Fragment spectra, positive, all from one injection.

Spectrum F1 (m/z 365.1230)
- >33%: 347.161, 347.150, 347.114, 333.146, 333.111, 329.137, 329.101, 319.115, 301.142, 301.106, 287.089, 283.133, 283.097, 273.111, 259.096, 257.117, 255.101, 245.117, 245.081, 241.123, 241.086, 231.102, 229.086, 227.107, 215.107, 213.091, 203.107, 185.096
Ion C18H21O8+, likely [M+H]+ of C18H20O8; structure open. Estimated probability 0.84. Retention 11.0 min.
Assigned peaks: 185.096: C13H13O+; 203.107: C13H15O2+; 213.091: C14H13O2+; 215.107: C14H15O2+; 227.107: C15H15O2+; 229.086: C14H13O3+; 231.102: C14H15O3+; 241.086: C15H13O3+; 241.123: C16H17O2+; 245.081: C14H13O4+; 245.117: C15H17O3+; 255.101: C16H15O3+; 257.117: C16H17O3+; 259.096: C15H15O4+; 283.097: C17H15O4+; 301.106: C17H17O5+; 347.114: C18H19O7+

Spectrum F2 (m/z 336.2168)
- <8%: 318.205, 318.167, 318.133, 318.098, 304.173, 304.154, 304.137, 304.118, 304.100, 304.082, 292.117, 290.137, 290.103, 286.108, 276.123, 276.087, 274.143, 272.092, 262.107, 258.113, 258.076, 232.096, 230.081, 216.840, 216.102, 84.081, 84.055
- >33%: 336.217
Tentative composition C19H30NO4+. Retention 11.0 min.

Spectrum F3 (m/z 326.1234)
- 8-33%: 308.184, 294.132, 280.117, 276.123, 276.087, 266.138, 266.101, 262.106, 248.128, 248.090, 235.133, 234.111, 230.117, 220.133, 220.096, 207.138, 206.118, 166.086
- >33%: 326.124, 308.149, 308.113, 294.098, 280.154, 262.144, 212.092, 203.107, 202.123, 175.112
Ion formula C15H20NO7+; adduct and structure open. Estimated probability 0.96. Retention 11.0 min.
Assigned peaks: 166.086: C9H12NO2+; 175.112: C12H15O+; 202.123: C13H16NO+; 203.107: C13H15O2+; 206.118: C12H16NO2+; 207.138: C13H19O2+; 212.092: C10H14NO4+; 220.096: C12H14NO3+; 220.133: C13H18NO2+; 230.117: C14H16NO2+; 235.133: C14H19O3+; 248.128: C14H18NO3+; 276.087: C14H14NO5+; 294.098: C14H16NO6+; 308.113: C15H18NO6+; 326.124: C15H20NO7+ (precursor)

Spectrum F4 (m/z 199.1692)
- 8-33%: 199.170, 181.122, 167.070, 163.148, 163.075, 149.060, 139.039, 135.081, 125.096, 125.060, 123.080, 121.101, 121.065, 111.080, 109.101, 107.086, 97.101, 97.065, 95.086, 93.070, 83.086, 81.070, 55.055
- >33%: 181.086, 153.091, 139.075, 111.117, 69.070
Ion C12H23O2+, likely [M+H]+ of C12H22O2; structure open. Estimated probability 0.78. Retention 11.0 min.
Assigned peaks: 55.055: C4H7+; 69.070: C5H9+; 81.070: C6H9+; 83.086: C6H11+; 93.070: C7H9+; 95.086: C7H11+; 97.065: C6H9O+; 97.101: C7H13+; 107.086: C8H11+; 109.101: C8H13+; 111.080: C7H11O+; 111.117: C8H15+; 121.101: C9H13+; 125.096: C8H13O+; 163.148: C12H19+; 199.170: C12H23O2+ (precursor)

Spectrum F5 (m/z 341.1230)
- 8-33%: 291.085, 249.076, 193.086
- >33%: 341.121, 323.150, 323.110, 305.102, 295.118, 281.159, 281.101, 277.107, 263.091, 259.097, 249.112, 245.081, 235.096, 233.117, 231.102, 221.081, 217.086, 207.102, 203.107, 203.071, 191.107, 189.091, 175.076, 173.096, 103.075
Ion C16H21O8+, likely [M+H]+ of C16H20O8; structure open. Estimated probability 0.93. Retention 11.0 min.
Assigned peaks: 103.075: C5H11O2+; 173.096: C12H13O+; 175.076: C11H11O2+; 189.091: C12H13O2+; 191.107: C12H15O2+; 193.086: C11H13O3+; 203.071: C12H11O3+; 203.107: C13H15O2+; 207.102: C12H15O3+; 217.086: C13H13O3+; 221.081: C12H13O4+; 231.102: C14H15O3+; 233.117: C14H17O3+; 235.096: C13H15O4+; 245.081: C14H13O4+; 249.076: C13H13O5+; 249.112: C14H17O4+; 259.097: C15H15O4+; 263.091: C14H15O5+; 277.107: C15H17O5+; 281.101: C14H17O6+; 295.118: C15H19O6+; 305.102: C16H17O6+; 341.121: C16H21O8+ (precursor)

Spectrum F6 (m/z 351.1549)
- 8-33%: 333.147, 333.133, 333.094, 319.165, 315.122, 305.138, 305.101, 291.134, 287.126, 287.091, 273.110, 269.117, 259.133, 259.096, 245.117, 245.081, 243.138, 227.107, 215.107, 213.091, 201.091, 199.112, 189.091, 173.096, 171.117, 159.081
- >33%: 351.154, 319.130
Tentative composition C17H23N2O6+. This spectrum alone may not be enough to confirm it. Estimated probability 0.70. Retention 11.0 min.
Assigned peaks: 159.081: C11H11O+; 171.117: C13H15+; 173.096: C12H13O+; 189.091: C12H13O2+; 199.112: C14H15O+; 201.091: C13H13O2+; 213.091: C14H13O2+; 215.107: C14H15O2+; 227.107: C15H15O2+; 243.138: C16H19O2+; 245.081: C14H13O4+; 245.117: C15H17O3+; 259.096: C15H15O4+; 259.133: C16H19O3+; 291.134: C15H19N2O4+; 319.130: C16H19N2O5+; 351.154: C17H23N2O6+ (precursor)

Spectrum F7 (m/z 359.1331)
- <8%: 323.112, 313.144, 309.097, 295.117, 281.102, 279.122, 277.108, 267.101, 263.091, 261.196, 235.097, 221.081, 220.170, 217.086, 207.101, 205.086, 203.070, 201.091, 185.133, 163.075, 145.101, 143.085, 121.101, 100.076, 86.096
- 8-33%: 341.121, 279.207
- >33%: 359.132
Neutral losses: 2 H2O to 323.112, CH2O2 + H2O to 295.117. By mass alone: 145.101 C11H13+, 143.085 C11H11+, 121.101 C9H13+, 100.076 C5H10NO+, 86.096 C5H12N+. Retention 11.0 min.

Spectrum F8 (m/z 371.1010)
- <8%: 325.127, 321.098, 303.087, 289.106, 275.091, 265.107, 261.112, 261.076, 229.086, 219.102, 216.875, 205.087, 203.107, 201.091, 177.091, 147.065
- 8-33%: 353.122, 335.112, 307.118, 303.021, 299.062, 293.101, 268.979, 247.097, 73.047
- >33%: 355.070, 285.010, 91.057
Tentative composition C15H19F3N2NaO2S+. Estimated probability 0.55. Retention 11.0 min.
Assigned peaks: 91.057: C4H11S+; 177.091: C11H13O2+; 203.107: C13H15O2+; 205.087: C10H15F2S+; 219.102: C11H17F2S+; 229.086: C12H15F2S+; 261.076: C12H15F2O2S+; 261.112: C13H19F2OS+; 265.107: C12H19F2O2S+; 275.091: C13H17F2O2S+; 289.106: C14H19F2O2S+; 355.070: C14H15F3N2NaO2S+

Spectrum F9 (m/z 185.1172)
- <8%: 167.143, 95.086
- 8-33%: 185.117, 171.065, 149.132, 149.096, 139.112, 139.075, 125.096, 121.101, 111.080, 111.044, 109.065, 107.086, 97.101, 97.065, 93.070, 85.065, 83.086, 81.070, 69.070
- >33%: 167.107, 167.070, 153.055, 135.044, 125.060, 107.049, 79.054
Ion C10H17O3+, likely [M+H]+ of C10H16O3; structure open. Estimated probability 0.85. Retention 11.0 min.
Assigned peaks: 69.070: C5H9+; 79.054: C6H7+; 81.070: C6H9+; 83.086: C6H11+; 85.065: C5H9O+; 93.070: C7H9+; 95.086: C7H11+; 97.065: C6H9O+; 97.101: C7H13+; 107.049: C7H7O+; 107.086: C8H11+; 109.065: C7H9O+; 111.044: C6H7O2+; 111.080: C7H11O+; 121.101: C9H13+; 125.060: C7H9O2+; 125.096: C8H13O+; 139.075: C8H11O2+; 139.112: C9H15O+; 149.096: C10H13O+; 167.107: C10H15O2+; 185.117: C10H17O3+ (precursor)

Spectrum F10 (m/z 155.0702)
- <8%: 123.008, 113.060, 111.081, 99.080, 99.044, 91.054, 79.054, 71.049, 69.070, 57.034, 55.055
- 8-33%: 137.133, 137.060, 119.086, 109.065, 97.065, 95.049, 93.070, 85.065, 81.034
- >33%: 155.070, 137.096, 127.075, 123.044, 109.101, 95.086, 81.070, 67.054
Ion C8H11O3+, likely [M+H]+ of C8H10O3; structure open. Estimated probability 0.73. Retention 11.0 min.
Assigned peaks: 55.055: C4H7+; 57.034: C3H5O+; 67.054: C5H7+; 69.070: C5H9+; 71.049: C4H7O+; 79.054: C6H7+; 81.034: C5H5O+; 81.070: C6H9+; 85.065: C5H9O+; 91.054: C7H7+; 93.070: C7H9+; 95.049: C6H7O+; 97.065: C6H9O+; 99.044: C5H7O2+; 99.080: C6H11O+; 109.065: C7H9O+; 111.081: C7H11O+; 113.060: C6H9O2+; 123.044: C7H7O2+; 127.075: C7H11O2+; 137.060: C8H9O2+; 155.070: C8H11O3+ (precursor)

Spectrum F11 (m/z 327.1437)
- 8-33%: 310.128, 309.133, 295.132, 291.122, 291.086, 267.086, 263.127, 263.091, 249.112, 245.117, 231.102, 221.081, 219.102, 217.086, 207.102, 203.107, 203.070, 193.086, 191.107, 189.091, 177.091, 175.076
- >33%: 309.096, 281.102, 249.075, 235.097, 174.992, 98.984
Ion C16H23O7+, likely [M+H]+ of C16H22O7; structure open. A better scan would help confirm this. Estimated probability 0.72. Retention 11.1 min.
Assigned peaks: 175.076: C11H11O2+; 177.091: C11H13O2+; 189.091: C12H13O2+; 191.107: C12H15O2+; 193.086: C11H13O3+; 203.107: C13H15O2+; 207.102: C12H15O3+; 217.086: C13H13O3+; 219.102: C13H15O3+; 221.081: C12H13O4+; 231.102: C14H15O3+; 235.097: C13H15O4+; 245.117: C15H17O3+; 249.075: C13H13O5+; 249.112: C14H17O4+; 263.091: C14H15O5+; 263.127: C15H19O4+; 267.086: C13H15O6+; 281.102: C14H17O6+; 309.133: C16H21O6+

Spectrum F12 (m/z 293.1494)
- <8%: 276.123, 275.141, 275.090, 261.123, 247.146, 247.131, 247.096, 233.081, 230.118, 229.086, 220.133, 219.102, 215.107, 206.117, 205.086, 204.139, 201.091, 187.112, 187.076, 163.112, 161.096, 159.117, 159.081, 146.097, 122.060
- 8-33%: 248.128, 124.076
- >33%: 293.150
Ion C15H21N2O4+, likely [M+H]+ of C15H20N2O4; structure open. Estimated probability 0.80. Retention 11.1 min.
Assigned peaks: 122.060: C7H8NO+; 124.076: C7H10NO+; 146.097: C10H12N+; 159.081: C11H11O+; 159.117: C12H15+; 161.096: C11H13O+; 163.112: C11H15O+; 187.076: C12H11O2+; 187.112: C13H15O+; 201.091: C13H13O2+; 204.139: C13H18NO+; 205.086: C12H13O3+; 206.117: C12H16NO2+; 215.107: C14H15O2+; 219.102: C13H15O3+; 220.133: C13H18NO2+; 229.086: C14H13O3+; 230.118: C14H16NO2+; 233.081: C13H13O4+; 247.096: C14H15O4+; 248.128: C14H18NO3+; 261.123: C14H17N2O3+; 276.123: C15H18NO4+; 293.150: C15H21N2O4+ (precursor)

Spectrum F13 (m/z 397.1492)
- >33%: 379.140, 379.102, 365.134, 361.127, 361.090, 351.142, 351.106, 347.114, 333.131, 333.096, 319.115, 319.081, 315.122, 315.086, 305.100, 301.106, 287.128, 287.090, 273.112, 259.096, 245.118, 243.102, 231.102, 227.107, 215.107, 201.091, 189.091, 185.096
Ion C19H25O9+, likely [M+H]+ of C19H24O9; structure open. Estimated probability 0.97. Retention 11.1 min.
Assigned peaks: 185.096: C13H13O+; 189.091: C12H13O2+; 201.091: C13H13O2+; 215.107: C14H15O2+; 227.107: C15H15O2+; 231.102: C14H15O3+; 243.102: C15H15O3+; 245.118: C15H17O3+; 259.096: C15H15O4+; 273.112: C16H17O4+; 287.128: C17H19O4+; 315.086: C17H15O6+; 315.122: C18H19O5+; 319.081: C16H15O7+; 347.114: C18H19O7+

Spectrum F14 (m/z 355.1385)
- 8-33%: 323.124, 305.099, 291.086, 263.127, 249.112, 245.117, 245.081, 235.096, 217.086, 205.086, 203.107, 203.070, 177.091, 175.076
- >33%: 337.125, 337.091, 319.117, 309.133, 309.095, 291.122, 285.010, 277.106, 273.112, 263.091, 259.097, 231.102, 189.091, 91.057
Ion C17H23O8+, likely [M+H]+ of C17H22O8; structure open. Estimated probability 0.93. Retention 11.1 min.
Assigned peaks: 175.076: C11H11O2+; 177.091: C11H13O2+; 189.091: C12H13O2+; 203.070: C12H11O3+; 203.107: C13H15O2+; 205.086: C12H13O3+; 217.086: C13H13O3+; 231.102: C14H15O3+; 235.096: C13H15O4+; 245.081: C14H13O4+; 245.117: C15H17O3+; 249.112: C14H17O4+; 259.097: C15H15O4+; 263.091: C14H15O5+; 263.127: C15H19O4+; 273.112: C16H17O4+; 291.086: C15H15O6+; 291.122: C16H19O5+; 309.133: C16H21O6+; 319.117: C17H19O6+

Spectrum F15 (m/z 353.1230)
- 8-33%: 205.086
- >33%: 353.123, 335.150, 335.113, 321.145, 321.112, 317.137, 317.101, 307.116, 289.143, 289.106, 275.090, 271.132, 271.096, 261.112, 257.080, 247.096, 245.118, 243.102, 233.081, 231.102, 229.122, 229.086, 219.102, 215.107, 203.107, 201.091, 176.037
Ion C17H21O8+, likely [M+H]+ of C17H20O8; structure open. Estimated probability 0.86. Retention 11.1 min.
Assigned peaks: 201.091: C13H13O2+; 203.107: C13H15O2+; 205.086: C12H13O3+; 215.107: C14H15O2+; 219.102: C13H15O3+; 229.086: C14H13O3+; 229.122: C15H17O2+; 231.102: C14H15O3+; 233.081: C13H13O4+; 243.102: C15H15O3+; 245.118: C15H17O3+; 247.096: C14H15O4+; 257.080: C15H13O4+; 261.112: C15H17O4+; 271.096: C16H15O4+; 289.106: C16H17O5+; 317.101: C17H17O6+; 335.113: C17H19O7+; 353.123: C17H21O8+ (precursor)

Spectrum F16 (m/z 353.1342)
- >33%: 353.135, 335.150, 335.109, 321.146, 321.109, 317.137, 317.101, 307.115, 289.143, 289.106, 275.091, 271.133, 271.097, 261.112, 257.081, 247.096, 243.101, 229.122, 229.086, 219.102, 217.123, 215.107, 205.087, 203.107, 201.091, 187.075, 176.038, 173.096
Tentative composition C16H21N2O7+. This spectrum alone may not be enough to confirm it. Estimated probability 0.74. Retention 11.1 min.
Assigned peaks: 173.096: C12H13O+; 187.075: C12H11O2+; 201.091: C13H13O2+; 203.107: C13H15O2+; 205.087: C12H13O3+; 215.107: C14H15O2+; 217.123: C14H17O2+; 219.102: C13H15O3+; 229.086: C14H13O3+; 229.122: C15H17O2+; 243.101: C15H15O3+; 247.096: C14H15O4+; 257.081: C15H13O4+; 261.112: C15H17O4+; 275.091: C15H15O5+; 321.109: C15H17N2O6+; 353.135: C16H21N2O7+ (precursor)

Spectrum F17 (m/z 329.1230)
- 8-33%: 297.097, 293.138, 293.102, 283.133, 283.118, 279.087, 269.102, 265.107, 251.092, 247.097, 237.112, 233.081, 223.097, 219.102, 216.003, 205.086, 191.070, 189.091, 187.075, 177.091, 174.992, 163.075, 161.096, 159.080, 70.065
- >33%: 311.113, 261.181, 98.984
Neutral losses: H2O to 311.113, 2 H2O to 293.102, CH2O2 to 283.118, CH2O2 + H2O to 265.107. By mass alone: 70.065 C4H8N+. Retention 11.1 min.

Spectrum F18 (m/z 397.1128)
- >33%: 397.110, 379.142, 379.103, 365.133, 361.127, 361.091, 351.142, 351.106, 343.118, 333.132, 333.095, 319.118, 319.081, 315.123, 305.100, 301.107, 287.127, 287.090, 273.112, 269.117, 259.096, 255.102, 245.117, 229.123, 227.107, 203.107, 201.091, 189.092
Ion C18H21O10+, likely [M+H]+ of C18H20O10; structure open. Estimated probability 0.89. Retention 11.1 min.
Assigned peaks: 189.092: C12H13O2+; 201.091: C13H13O2+; 203.107: C13H15O2+; 227.107: C15H15O2+; 229.123: C15H17O2+; 245.117: C15H17O3+; 255.102: C16H15O3+; 259.096: C15H15O4+; 273.112: C16H17O4+; 301.107: C17H17O5+; 319.081: C16H15O7+; 319.118: C17H19O6+; 379.103: C18H19O9+; 397.110: C18H21O10+ (precursor)

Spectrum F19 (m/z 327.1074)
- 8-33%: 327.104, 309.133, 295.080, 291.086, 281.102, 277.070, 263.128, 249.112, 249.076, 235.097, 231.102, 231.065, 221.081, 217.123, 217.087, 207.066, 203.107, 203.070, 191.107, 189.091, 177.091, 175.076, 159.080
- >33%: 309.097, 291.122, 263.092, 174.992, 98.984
Ion C15H19O8+, likely [M+H]+ of C15H18O8; structure open. Estimated probability 0.79. Retention 11.1 min.
Assigned peaks: 159.080: C11H11O+; 175.076: C11H11O2+; 177.091: C11H13O2+; 189.091: C12H13O2+; 191.107: C12H15O2+; 203.070: C12H11O3+; 203.107: C13H15O2+; 207.066: C11H11O4+; 217.087: C13H13O3+; 221.081: C12H13O4+; 231.065: C13H11O4+; 231.102: C14H15O3+; 235.097: C13H15O4+; 249.076: C13H13O5+; 249.112: C14H17O4+; 263.092: C14H15O5+; 277.070: C14H13O6+; 281.102: C14H17O6+; 291.086: C15H15O6+; 309.097: C15H17O7+; 327.104: C15H19O8+ (precursor)

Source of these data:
Listed for the study as a whole: Synechococcus, environmental samples
Acquired on: Q Exactive HF
Preparation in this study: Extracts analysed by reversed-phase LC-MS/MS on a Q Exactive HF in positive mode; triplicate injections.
Method: positive mode LC-MS/MS, Q Exactive HF
Dataset: DOM Interlab-LCMS 2021 - Lab24
